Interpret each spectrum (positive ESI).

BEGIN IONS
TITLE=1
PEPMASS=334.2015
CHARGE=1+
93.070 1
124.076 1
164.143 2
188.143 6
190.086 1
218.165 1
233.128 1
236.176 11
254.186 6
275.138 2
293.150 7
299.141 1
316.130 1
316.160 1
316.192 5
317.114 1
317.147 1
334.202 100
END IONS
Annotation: Fragment formulas: 188.143 C13H18N+, 164.143 C11H18N+, 93.070 C7H9+. Composition C19H28NO4+; not identified further. RT 3.1 min.

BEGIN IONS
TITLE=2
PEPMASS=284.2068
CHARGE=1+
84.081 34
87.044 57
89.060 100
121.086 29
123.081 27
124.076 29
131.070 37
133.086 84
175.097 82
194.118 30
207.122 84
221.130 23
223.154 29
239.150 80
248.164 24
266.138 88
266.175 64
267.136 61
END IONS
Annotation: Composition C12H30NO6+; not identified further. This scan alone may not settle the call. RT 3.2 min.

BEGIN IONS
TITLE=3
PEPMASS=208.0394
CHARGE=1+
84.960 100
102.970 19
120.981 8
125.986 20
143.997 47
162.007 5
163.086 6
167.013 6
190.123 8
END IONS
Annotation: Reads as calcium adduct ion (CaC7H10N3O2+). Confidence 0.80. RT 3.2 min.

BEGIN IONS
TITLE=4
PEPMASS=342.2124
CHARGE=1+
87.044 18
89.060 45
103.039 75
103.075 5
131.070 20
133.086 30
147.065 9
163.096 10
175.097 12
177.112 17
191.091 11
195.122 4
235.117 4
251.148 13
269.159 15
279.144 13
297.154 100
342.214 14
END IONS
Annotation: Peaks explained: 297.154 C12H25O8+, 103.039 C4H7O3+. [M+NH4]+ of C14H28O8; a weak lead is CCOC(=O)COCCOCCOCCOCCOCCO or something close to it. Confidence 0.51. RT 3.0 min.
Structure candidates for C14H28O8 [M+NH4]+, most likely first: CCOC(=O)COCCOCCOCCOCCOCCO: 0.42 | something else: 0.58

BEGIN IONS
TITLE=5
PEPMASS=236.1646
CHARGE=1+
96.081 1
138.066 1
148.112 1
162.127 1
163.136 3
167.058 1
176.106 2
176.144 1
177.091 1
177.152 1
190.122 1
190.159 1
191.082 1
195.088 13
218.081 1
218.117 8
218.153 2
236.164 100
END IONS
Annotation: Peaks explained: 190.122 C12H16NO+, 176.144 C12H18N+, 176.106 C11H14NO+, 96.081 C6H10N+. Ion formula probably C14H22NO2+. RT 3.3 min.

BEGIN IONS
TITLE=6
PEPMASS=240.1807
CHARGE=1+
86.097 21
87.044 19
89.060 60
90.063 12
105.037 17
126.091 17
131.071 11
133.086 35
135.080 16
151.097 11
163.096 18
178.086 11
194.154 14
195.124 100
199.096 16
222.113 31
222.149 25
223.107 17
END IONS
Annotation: Ion formula probably C10H26NO5+. The call may need more than this one scan. RT 2.6 min.

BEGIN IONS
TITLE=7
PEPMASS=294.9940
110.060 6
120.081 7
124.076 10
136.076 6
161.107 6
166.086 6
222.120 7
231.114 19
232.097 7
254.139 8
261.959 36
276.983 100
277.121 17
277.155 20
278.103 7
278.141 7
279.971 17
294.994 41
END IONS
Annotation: Mass differences fit H2O to 276.983. RT 3.1 min.

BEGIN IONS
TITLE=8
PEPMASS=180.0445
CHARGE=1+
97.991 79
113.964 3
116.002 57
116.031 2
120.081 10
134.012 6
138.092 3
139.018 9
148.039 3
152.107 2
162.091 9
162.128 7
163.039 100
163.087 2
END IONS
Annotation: Reads as calcium adduct ion (CaC6H10N3O+). This scan alone may not settle the call. Confidence 0.77. RT 3.1 min.

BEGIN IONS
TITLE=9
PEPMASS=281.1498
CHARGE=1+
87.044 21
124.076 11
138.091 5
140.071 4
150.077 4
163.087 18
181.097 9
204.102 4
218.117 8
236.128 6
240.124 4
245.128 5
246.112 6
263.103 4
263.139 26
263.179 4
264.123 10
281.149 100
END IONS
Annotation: Ion formula probably C14H21N2O4+. This scan alone may not settle the call. Confidence 0.89. RT 3.1 min.

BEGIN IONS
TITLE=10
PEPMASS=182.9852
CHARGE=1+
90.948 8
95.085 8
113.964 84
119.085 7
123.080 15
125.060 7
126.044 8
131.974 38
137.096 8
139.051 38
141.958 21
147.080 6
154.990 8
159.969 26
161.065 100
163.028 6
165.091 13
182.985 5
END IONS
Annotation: Reads as iron adduct ion (FeC5H7N2O2+). This scan alone may not settle the call. Confidence 0.92. RT 3.3 min.

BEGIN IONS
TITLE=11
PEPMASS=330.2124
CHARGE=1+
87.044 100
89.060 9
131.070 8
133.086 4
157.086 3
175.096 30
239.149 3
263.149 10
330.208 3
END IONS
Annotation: C13H32NO8+; most likely C13H28O8 as [M+NH4]+. No structure assigned. This scan alone may not settle the call. Confidence 0.75. RT 3.1 min.

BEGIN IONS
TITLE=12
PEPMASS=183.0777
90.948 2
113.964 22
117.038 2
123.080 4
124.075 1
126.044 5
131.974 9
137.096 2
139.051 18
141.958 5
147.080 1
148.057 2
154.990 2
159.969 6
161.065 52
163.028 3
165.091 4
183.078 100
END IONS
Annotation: Ion formula probably C6H16O4P+. The call may need more than this one scan. RT 3.3 min.

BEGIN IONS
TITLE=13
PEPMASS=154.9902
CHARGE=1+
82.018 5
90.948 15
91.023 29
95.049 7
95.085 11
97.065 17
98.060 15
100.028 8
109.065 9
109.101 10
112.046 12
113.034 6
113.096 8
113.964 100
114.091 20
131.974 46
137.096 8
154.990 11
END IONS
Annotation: Reads as iron adduct ion (FeC4H7N2O+). This scan alone may not settle the call. Confidence 0.90. RT 3.2 min.

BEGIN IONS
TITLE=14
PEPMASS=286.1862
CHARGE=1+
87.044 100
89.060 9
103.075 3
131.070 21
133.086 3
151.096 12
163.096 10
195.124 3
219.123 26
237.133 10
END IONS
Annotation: Assigned ions: 219.123 C10H19O5+, 151.096 C6H15O4+, 131.070 C6H11O3+, 87.044 C4H7O2+. C11H28NO7+; most likely C11H24O7 as [M+NH4]+. No structure assigned. Class: Organooxygen compounds. Confidence 0.87. RT 2.7 min.
Structure candidates for C11H24O7 [M+NH4]+, most likely first: COC(O)COCCOCCOCCOCCO: 0.23 | something else: 0.77

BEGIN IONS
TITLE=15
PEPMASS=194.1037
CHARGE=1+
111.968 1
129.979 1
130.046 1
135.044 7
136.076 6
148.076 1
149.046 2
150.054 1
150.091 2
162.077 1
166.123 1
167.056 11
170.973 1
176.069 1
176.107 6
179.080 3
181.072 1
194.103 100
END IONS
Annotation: Likely siloxane background ion. Confidence 0.95. RT 3.2 min.

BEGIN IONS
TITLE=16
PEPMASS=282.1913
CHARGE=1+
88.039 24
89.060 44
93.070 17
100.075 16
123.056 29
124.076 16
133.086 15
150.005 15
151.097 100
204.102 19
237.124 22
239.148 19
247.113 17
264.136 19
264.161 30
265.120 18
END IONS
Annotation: Ion formula probably C12H28NO6+. This ion alone may not settle the call. Confidence 0.63. RT 2.8 min.

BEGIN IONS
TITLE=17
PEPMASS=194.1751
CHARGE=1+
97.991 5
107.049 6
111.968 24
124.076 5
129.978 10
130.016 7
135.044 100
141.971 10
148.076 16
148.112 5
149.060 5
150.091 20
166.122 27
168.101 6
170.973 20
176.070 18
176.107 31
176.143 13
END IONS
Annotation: No confident match or formula. RT 3.1 min.

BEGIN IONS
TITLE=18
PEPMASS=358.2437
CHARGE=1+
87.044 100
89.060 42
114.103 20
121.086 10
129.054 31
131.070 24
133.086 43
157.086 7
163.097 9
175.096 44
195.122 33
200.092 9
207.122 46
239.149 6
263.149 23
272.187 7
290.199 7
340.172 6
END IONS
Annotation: Low-mass fragments fit 157.086 C8H13O3+, 133.086 C6H13O3+, 131.070 C6H11O3+, 129.054 C6H9O3+, 121.086 C5H13O3+, 114.103 C5H12N3+, 89.060 C4H9O2+, 87.044 C4H7O2+. RT 3.1 min.

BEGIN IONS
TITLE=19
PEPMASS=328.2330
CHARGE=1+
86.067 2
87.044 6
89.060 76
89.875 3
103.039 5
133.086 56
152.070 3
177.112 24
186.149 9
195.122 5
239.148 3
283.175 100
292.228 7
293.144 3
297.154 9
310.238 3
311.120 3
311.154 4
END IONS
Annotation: Peaks explained: 283.175 C12H27O7+, 177.112 C8H17O4+, 133.086 C6H13O3+, 103.039 C4H7O3+, 89.060 C4H9O2+, 87.044 C4H7O2+. Tentatively CCOCCOCCOCCOCCOCCOCCO (C14H30O7, [M+NH4]+). Class: Organooxygen compounds. Confidence 0.62. RT 3.0 min.
Structure candidates for C14H30O7 [M+NH4]+, most likely first: CCOCCOCCOCCOCCOCCOCCO: 0.62 | something else: 0.38

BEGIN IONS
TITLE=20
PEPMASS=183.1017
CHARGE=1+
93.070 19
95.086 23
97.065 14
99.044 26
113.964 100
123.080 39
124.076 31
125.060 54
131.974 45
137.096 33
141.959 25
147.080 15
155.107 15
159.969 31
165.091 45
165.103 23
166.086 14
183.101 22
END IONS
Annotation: Fragments: 165.091 C10H13O2+, 137.096 C9H13O+, 125.060 C7H9O2+, 123.080 C8H11O+. C10H15O3+; most likely C10H14O3 as [M+H]+. No structure assigned. Confidence 0.77. RT 3.0 min.

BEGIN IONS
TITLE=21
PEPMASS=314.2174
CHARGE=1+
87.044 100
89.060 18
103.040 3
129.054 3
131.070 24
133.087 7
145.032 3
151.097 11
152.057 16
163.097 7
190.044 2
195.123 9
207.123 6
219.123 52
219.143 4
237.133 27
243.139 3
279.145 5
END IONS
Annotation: Ion formula probably C13H32NO7+. The call may need more than this one scan. Confidence 0.68. RT 2.7 min.
Structure candidates for C13H28O7 [M+NH4]+, most likely first: hexaethylene glycol monomethyl ether, COCCOCCOCCOCCOCCOCCO: 0.21 | OCCCOCCOCCOCCOCCOCCO: 0.04 | something else: 0.75

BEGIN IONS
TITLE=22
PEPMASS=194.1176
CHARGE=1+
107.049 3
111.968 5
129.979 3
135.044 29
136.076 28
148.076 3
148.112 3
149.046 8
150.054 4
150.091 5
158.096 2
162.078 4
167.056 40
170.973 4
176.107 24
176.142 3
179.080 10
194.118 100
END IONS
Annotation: Assigned ions: 176.107 C11H14NO+, 150.091 C9H12NO+, 148.076 C9H10NO+, 136.076 C8H10NO+, 135.044 C8H7O2+, 107.049 C7H7O+. C11H16NO2+; most likely C11H15NO2 as [M+H]+. No structure assigned. Confidence 0.86. RT 3.2 min.

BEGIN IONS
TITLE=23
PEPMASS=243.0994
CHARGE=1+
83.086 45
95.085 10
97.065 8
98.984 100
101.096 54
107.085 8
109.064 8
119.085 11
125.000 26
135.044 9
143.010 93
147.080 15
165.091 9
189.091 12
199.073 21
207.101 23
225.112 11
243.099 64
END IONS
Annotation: Main product ions: 143.010 C2H8O5P+, 101.096 C6H13O+, 98.984 H4O4P+, 83.086 C6H11+. Tentatively 2-butoxyethyl 2-hydroxyethyl hydrogen phosphate, CCCCOCCOP(=O)(O)OCCO (C8H19O6P, [M+H]+). Class: Organic phosphoric acids and derivatives. Confidence 0.60. RT 2.9 min.
Structure candidates for C8H19O6P [M+H]+, most likely first: 2-butoxyethyl 2-hydroxyethyl hydrogen phosphate, CCCCOCCOP(=O)(O)OCCO: 0.60 | something else: 0.40

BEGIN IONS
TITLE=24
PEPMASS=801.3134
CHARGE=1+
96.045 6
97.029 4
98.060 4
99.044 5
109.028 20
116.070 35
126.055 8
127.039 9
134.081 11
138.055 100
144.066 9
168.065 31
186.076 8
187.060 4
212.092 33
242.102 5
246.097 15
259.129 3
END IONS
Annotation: Peaks explained: 138.055 C7H8NO2+, 116.070 C5H10NO2+. Ion formula probably C32H53N2O21+. Confidence 0.65. RT 3.3 min.

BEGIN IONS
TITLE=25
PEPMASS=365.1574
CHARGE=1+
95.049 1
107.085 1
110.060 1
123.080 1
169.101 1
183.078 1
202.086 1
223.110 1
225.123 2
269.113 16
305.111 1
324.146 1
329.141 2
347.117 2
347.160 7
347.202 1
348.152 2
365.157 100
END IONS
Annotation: Low-mass fragments fit 123.080 C8H11O+, 110.060 C6H8NO+, 107.085 C8H11+, 95.049 C6H7O+. RT 3.3 min.

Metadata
Source given for the study: environmental samples
Mass spectrometer: Q Exactive
Preparation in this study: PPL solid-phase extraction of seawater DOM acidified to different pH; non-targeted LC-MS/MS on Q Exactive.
Study design: Ocean dissolved organic matter (DOM) from a coastal pier was extracted on PPL sorbent at different sample pH values to optimize extraction. Duplicate extractions at pH 3 to 6 are compared, with blanks included.
This injection: setting: coastal pier, seawater; material: seawater dissolved organic matter; extract: PPL solid-phase extraction at pH 4; treatment: sample pH 4 before extraction
Data set: Non-targted LC-MS/MS of SIO Pier DOM samples pH-opti
